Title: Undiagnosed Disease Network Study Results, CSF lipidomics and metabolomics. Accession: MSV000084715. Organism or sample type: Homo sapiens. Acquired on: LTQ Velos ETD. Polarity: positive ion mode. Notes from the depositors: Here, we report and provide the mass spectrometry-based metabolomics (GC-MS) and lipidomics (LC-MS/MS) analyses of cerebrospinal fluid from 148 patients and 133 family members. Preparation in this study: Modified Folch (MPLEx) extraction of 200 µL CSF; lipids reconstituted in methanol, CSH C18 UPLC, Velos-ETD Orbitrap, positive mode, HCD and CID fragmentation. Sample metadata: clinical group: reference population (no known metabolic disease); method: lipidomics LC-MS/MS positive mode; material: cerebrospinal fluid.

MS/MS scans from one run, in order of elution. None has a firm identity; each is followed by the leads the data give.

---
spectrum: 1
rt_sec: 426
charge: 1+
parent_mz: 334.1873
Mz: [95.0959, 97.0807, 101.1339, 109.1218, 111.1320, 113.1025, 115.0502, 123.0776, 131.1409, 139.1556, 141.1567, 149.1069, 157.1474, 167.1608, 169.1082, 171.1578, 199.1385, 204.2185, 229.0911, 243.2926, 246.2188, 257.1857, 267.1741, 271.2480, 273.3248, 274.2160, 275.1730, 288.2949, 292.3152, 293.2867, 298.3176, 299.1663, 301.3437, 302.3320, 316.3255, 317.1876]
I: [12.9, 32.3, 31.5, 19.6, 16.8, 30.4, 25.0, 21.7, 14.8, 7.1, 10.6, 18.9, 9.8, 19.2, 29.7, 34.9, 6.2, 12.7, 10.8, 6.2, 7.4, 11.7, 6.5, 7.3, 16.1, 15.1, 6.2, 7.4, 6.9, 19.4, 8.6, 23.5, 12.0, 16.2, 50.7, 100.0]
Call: Small ions: 169.1082 C7H13N4O+, 149.1069 C9H13N2+, 115.0502 C4H7N2O2+. No confident formula. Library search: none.

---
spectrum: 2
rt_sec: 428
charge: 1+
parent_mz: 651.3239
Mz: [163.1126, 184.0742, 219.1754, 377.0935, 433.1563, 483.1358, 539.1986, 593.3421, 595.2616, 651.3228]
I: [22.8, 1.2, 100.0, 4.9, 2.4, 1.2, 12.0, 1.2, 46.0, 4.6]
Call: Precursor loses C4H8 to 595.2616. Candidate ion formulas, none certain: C30H51O15+ (score 0.87, explains 93%). The first would be C30H50O15 as [M+H]+. If C30H51O15+: peaks explained: 595.2616 C26H43O15+, 539.1986 C22H35O15+, 377.0935 C11H21O14+, 219.1754 C15H23O+, 163.1126 C11H15O+. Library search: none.

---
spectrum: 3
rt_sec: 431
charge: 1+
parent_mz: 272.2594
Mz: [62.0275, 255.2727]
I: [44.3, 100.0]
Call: Tentative composition C16H34NO2+. A better scan would help confirm this. Much of the strong signal is not assigned to this ion.

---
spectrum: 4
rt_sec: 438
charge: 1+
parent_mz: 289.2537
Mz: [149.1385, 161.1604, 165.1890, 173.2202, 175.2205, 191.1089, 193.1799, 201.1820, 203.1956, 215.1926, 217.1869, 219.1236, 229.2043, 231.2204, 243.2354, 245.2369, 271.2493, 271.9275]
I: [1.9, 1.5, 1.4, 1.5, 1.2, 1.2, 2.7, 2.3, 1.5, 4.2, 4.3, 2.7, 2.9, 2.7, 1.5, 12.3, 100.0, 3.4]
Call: Ion formula C20H33O+; adduct and structure open. A better scan would help confirm this. Much of the strong signal is not assigned to this ion.

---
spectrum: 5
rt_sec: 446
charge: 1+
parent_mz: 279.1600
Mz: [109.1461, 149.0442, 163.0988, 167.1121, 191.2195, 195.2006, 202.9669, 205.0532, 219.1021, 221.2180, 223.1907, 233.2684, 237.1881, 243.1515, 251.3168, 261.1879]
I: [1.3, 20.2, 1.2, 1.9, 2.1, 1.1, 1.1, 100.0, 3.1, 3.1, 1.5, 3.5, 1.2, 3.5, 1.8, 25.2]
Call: Ion formula C16H23O4+; adduct and structure open. A better scan would help confirm this. Much of the strong signal is not assigned to this ion.

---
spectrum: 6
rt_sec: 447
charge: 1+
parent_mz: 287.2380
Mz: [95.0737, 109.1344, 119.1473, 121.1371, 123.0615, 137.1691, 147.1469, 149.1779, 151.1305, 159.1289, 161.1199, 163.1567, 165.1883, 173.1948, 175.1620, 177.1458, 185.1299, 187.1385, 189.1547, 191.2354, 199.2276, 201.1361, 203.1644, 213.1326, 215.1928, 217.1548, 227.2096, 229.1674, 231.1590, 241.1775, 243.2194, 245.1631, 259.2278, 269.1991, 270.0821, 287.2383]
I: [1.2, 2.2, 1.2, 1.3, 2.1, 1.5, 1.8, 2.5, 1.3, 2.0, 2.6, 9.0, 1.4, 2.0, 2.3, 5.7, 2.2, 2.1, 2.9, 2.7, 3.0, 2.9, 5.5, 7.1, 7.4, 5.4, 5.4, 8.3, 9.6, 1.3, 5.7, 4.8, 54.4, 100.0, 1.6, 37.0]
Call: Tentative composition C20H31O+. A better scan would help confirm this. Much of the strong signal is not assigned to this ion.

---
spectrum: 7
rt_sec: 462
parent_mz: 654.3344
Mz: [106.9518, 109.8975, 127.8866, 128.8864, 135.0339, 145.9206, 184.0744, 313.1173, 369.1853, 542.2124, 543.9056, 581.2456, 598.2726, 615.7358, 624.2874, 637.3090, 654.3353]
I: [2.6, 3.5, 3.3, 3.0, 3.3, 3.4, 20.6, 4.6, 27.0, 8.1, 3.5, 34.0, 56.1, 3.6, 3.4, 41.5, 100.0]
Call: Tentative composition C33H54NO8P2+. This spectrum alone may not be enough to confirm it. Confidence 0.51.
Fragment ions: 654.3353 C33H54NO8P2+ precursor; 637.3090 C33H51O8P2+ loss of NH3; 624.2874 C31H48NO8P2+ loss of C2H6; 598.2726 C29H46NO8P2+ loss of C4H8; 581.2456 C29H43O8P2+ loss of C4H11N; 184.0744 C5H15NO4P+

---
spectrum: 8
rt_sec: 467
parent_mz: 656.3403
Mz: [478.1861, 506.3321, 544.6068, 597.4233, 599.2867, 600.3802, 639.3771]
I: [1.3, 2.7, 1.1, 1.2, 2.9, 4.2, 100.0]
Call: Tentative composition C33H54NO8P2+. What was isolated is the M+2 isotope of that ion.

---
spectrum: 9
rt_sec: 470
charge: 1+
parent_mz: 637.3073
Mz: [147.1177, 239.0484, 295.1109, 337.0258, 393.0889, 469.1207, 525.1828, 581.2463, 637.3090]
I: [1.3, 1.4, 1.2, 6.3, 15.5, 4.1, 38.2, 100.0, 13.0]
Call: Tentative composition C33H51O8P2+. This ion alone may not settle the call. Confidence 0.61.
Fragment ions: 637.3090 C33H51O8P2+ precursor; 581.2463 C29H43O8P2+ loss of C4H8; 525.1828 C25H35O8P2+; 337.0258 C18H10O5P+

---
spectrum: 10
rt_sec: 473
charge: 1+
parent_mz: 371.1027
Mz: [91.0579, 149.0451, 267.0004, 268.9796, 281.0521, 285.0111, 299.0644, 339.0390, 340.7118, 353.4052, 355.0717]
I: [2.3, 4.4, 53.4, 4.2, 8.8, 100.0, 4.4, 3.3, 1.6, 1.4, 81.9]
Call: Reads as siloxane background ion. A better scan would help confirm this. Confidence 0.93.

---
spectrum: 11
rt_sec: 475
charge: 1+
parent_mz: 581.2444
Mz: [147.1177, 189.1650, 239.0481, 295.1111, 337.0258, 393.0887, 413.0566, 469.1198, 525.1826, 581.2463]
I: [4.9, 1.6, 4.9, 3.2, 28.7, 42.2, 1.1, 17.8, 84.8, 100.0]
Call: Precursor loses C4H8 to 525.1826. Candidate ion formulas, none certain: C25H41O15+ (score 0.74, explains 90%). If C25H41O15+: main product ions: 525.1826 C21H33O15+, 469.1198 C17H25O15+, 393.0887 C11H21O15+, 337.0258 C7H13O15+, 147.1177 C11H15+. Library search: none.

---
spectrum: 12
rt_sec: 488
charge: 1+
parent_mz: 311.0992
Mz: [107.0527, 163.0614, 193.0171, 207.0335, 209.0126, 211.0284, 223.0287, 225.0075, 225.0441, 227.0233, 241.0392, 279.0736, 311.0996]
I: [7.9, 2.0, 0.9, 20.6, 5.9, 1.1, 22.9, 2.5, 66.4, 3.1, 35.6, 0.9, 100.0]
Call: Reads as siloxane background ion. Confidence 0.95.

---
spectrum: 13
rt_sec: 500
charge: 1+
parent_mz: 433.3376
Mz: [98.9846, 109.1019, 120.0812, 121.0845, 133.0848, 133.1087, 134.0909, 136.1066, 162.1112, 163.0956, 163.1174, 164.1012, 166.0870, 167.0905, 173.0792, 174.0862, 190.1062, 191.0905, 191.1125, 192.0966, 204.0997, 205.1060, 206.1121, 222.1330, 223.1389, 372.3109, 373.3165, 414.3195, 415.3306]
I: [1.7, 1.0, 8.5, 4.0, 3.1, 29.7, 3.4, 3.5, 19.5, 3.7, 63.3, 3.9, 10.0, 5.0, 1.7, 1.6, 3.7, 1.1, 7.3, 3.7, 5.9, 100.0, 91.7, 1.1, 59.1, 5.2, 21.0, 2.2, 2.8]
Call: Precursor loses C2H4O2 to 373.3165. Small ions: 166.0870 C9H12NO2+, 120.0812 C8H10N+. No confident formula. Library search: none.

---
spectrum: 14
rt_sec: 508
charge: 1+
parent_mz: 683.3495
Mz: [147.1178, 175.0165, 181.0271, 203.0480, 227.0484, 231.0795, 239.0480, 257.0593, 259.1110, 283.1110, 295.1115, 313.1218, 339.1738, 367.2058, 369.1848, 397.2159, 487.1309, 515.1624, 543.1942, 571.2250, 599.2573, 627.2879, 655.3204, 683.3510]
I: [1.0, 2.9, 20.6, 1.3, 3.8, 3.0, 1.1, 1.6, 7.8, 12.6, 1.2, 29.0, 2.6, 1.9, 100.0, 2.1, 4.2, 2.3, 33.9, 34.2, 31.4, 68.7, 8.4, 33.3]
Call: Tentative composition C35H57O9P2+. This ion alone may not settle the call. Confidence 0.67.
Fragment ions: 683.3510 C35H57O9P2+ precursor; 627.2879 C31H49O9P2+ loss of C4H8; 571.2250 C27H41O9P2+; 487.1309 C21H29O9P2+; 369.1848 C26H25O2+; 259.1110 C19H15O+; 181.0271 C5H10O5P+

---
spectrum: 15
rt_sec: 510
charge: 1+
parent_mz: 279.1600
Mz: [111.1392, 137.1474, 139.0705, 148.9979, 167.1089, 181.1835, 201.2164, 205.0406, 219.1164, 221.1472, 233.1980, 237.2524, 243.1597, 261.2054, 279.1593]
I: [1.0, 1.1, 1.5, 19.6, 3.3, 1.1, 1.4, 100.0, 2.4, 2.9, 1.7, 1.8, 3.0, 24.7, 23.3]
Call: Ion formula C16H23O4+; adduct and structure open. A better scan would help confirm this. Much of the strong signal is not assigned to this ion.

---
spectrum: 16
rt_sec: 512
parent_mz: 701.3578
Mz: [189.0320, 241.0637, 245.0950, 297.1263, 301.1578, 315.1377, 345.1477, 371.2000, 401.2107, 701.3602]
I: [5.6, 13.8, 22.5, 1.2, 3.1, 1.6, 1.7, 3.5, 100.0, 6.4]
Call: Tentative composition C35H59O10P2+. Confidence 0.75.
Fragment ions: 701.3602 C35H59O10P2+ precursor; 401.2107 C20H34O6P+; 245.0950 C11H18O4P+; 241.0637 C11H14O4P+; 189.0320 C7H10O4P+
